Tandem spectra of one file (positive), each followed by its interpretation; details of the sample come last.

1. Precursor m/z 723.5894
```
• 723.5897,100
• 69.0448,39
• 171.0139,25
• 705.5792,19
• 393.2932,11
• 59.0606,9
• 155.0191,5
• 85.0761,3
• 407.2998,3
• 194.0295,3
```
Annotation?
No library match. No formula scored well. Losses from the precursor: H2O to 705.5792. Low-mass fragments fit 85.0761 C4H9N2+, 69.0448 C3H5N2+, 59.0606 C2H7N2+. Retention 601 s.

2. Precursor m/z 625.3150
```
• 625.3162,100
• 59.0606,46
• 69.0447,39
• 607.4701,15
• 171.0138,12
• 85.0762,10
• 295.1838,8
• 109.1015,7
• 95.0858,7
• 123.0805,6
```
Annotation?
The ion is C34H50KO8+. Another ion of the same compound would help confirm this. Retention 603 s.

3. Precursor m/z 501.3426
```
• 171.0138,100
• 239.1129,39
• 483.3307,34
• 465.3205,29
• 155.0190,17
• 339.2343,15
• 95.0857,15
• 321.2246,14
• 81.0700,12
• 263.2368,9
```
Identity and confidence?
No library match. No formula scored well. Low-mass fragments fit 95.0857 C7H11+, 81.0700 C6H9+. Retention 604 s.

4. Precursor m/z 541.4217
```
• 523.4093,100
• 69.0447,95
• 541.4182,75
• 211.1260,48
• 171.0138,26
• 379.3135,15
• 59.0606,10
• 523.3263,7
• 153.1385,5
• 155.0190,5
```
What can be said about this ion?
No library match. No formula scored well. Low-mass fragments fit 153.1385 C9H17N2+, 69.0447 C3H5N2+, 59.0606 C2H7N2+. Retention 597 s.

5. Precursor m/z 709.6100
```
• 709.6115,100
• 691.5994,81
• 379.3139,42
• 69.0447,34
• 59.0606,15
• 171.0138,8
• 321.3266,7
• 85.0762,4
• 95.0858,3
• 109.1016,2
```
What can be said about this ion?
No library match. No formula scored well. Losses from the precursor: H2O to 691.5994. Low-mass fragments fit 85.0762 C4H9N2+, 69.0447 C3H5N2+, 59.0606 C2H7N2+. Retention 603 s.

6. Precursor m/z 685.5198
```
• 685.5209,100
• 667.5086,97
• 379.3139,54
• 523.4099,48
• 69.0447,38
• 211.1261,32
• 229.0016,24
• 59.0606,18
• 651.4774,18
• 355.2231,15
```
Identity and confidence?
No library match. No formula scored well. Losses from the precursor: H2O to 667.5086. Low-mass fragments fit 69.0447 C3H5N2+, 59.0606 C2H7N2+. Retention 601 s.

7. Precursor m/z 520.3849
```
• 485.3470,100 C27H49O7+ loss of H2O + NH3
• 171.0138,96 C3H7O8+
• 467.3364,91 C27H47O6+ loss of 2 H2O + NH3
• 239.1130,52 C9H19O7+
• 323.2404,33
• 95.0857,20 C7H11+
• 81.0700,17 C6H9+
• 155.0190,12 C3H7O7+
• 109.1014,11 C8H13+
• 341.2509,11
```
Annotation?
Best ion formula, uncertain: C27H54NO8+. Another ion of the same compound would help confirm this. Retention 600 s.

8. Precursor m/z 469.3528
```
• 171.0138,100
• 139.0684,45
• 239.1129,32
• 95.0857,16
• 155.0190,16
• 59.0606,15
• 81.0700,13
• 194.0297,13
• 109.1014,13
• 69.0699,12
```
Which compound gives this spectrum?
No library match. No formula scored well. Low-mass fragments fit 109.1014 C8H13+, 95.0857 C7H11+, 81.0700 C6H9+, 69.0699 C5H9+, 59.0606 C2H7N2+. Retention 603 s.

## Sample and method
Mass spectrometer: Q Exactive
Method: positive mode, Q Exactive, MS2 DDA
Run type: pooled QC
Study: DOM LCMS Interlab Ring Trial - Lab 2
